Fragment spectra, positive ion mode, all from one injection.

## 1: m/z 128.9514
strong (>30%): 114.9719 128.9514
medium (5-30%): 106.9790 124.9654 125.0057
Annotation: Probably not a sample metabolite as such: iron adduct ion, FeC2H3NO2+. RT = 632 s

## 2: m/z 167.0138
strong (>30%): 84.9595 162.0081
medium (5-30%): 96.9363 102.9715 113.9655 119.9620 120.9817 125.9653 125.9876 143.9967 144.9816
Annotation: Reads as inorganic or metal-containing ion. RT = 633 s

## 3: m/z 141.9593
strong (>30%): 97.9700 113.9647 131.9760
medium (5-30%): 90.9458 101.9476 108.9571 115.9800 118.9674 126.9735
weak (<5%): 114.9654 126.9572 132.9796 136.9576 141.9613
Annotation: Reads as inorganic or metal-containing ion. RT = 634 s

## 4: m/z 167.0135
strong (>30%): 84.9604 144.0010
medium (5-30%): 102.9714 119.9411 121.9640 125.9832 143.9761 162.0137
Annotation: Reads as inorganic or metal-containing ion. RT = 635 s

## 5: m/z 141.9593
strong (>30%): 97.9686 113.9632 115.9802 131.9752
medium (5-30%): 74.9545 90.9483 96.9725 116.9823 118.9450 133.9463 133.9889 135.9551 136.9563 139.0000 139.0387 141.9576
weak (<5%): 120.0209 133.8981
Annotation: Reads as inorganic or metal-containing ion. RT = 636 s

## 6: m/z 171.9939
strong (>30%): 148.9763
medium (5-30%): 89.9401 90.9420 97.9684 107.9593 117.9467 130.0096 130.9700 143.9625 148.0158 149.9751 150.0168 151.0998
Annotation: Reads as inorganic or metal-containing ion. RT = 636 s

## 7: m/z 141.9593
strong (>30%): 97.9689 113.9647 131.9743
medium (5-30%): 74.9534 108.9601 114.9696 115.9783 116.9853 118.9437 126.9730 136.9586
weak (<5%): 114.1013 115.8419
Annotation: Reads as inorganic or metal-containing ion. RT = 637 s

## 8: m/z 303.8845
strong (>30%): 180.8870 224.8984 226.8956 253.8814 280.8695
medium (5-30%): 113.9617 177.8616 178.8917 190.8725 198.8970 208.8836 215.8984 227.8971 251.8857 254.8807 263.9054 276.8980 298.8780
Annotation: Reads as inorganic or metal-containing ion. RT = 637 s

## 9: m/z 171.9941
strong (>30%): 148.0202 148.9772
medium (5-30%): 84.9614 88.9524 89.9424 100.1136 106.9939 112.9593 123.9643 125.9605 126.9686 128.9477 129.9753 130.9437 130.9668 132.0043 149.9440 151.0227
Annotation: Reads as inorganic or metal-containing ion. This scan alone may not settle the call. RT = 638 s

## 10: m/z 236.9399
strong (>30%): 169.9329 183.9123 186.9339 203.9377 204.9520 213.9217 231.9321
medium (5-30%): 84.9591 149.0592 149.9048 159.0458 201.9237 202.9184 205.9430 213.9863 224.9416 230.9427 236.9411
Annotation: Reads as inorganic or metal-containing ion. This scan alone may not settle the call. RT = 638 s

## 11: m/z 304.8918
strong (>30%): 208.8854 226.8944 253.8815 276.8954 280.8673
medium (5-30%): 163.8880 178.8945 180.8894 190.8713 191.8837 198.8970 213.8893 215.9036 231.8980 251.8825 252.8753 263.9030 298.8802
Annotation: Reads as inorganic or metal-containing ion. RT = 639 s

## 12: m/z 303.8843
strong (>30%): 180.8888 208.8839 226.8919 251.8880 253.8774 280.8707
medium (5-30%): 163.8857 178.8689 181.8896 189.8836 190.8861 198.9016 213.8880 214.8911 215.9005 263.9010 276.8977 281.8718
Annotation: Best ion formula, uncertain: C4H5Cl2KNO6S+. This scan alone may not settle the call. RT = 640 s

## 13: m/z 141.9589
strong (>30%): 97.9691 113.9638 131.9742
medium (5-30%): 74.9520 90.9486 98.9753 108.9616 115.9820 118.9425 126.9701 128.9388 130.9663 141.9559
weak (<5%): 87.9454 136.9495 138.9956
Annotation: Reads as inorganic or metal-containing ion. RT = 641 s

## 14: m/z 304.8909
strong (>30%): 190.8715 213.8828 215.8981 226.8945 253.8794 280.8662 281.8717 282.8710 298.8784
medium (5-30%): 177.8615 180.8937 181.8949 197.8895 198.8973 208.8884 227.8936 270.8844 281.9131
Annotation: Reads as inorganic or metal-containing ion. RT = 641 s

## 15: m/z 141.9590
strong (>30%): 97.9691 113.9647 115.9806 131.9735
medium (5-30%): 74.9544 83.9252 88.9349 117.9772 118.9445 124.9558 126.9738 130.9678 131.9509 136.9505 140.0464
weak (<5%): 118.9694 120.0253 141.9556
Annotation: Reads as inorganic or metal-containing ion. RT = 642 s

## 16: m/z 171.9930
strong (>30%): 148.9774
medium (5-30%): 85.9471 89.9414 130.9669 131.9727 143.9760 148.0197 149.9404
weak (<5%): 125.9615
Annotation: Reads as inorganic or metal-containing ion. RT = 642 s

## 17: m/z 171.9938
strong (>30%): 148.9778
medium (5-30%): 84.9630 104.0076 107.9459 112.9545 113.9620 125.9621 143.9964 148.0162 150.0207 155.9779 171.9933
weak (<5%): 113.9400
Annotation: Reads as inorganic or metal-containing ion. RT = 643 s

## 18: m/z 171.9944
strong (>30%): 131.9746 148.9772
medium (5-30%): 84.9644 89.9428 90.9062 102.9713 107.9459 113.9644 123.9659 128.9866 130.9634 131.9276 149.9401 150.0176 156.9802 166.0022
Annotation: Reads as inorganic or metal-containing ion. This scan alone may not settle the call. RT = 643 s

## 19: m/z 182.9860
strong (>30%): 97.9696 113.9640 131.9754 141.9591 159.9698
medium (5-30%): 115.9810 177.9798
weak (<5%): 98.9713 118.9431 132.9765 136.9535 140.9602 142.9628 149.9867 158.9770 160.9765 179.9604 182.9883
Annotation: Reads as inorganic or metal-containing ion. RT = 647 s

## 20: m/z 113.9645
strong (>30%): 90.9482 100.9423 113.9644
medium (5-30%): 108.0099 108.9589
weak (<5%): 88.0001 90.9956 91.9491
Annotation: Probably not a sample metabolite as such: iron adduct ion, FeC2H4NO+. RT = 648 s

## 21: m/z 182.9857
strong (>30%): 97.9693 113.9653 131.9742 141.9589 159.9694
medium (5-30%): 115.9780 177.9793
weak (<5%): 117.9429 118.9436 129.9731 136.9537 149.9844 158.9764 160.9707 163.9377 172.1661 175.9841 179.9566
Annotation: Reads as inorganic or metal-containing ion. RT = 650 s

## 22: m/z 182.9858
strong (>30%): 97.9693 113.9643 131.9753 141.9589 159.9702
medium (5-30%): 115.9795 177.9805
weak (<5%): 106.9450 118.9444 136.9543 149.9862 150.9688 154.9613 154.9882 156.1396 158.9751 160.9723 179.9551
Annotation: Reads as inorganic or metal-containing ion. RT = 650 s

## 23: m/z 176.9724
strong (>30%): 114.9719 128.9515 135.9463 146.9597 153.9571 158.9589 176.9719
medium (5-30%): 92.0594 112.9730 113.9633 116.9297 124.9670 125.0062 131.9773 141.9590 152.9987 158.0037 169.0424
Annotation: Reads as inorganic or metal-containing ion. RT = 651 s

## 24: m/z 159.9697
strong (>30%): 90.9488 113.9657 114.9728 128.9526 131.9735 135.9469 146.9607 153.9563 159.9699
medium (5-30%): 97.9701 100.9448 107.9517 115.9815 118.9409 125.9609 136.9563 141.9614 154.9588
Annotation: Reads as inorganic or metal-containing ion. RT = 651 s

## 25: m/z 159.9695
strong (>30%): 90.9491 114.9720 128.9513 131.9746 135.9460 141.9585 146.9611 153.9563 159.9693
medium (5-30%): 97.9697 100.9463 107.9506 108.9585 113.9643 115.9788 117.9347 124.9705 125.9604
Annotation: Reads as inorganic or metal-containing ion. RT = 652 s

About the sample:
Organism or sample type: Homo sapiens
Mass spectrometer: maXis
Material: feces (swab extract)
Extract: 90% ethanol
Dataset: AMG 500 09202016
MassIVE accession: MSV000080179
